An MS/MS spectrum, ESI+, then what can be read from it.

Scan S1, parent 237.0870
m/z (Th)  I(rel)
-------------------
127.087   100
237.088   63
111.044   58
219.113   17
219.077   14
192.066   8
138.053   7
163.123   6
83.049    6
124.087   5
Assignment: Likely formula C11H12N2O4 ([M+H]+, ion C11H13N2O4+). Energy setting: 30.

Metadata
MS platform: Thermo Orbitrap Exploris 480
This injection: material: feces; clinical group: ME/CFS patient; extract: 50% methanol, C18 solid phase extraction; chromatography: Reversed phase; CORTECS UPLC T3 (50 x 2.1mm, 1.6um); condition: MECFS; sample source: Fecal sample
Title: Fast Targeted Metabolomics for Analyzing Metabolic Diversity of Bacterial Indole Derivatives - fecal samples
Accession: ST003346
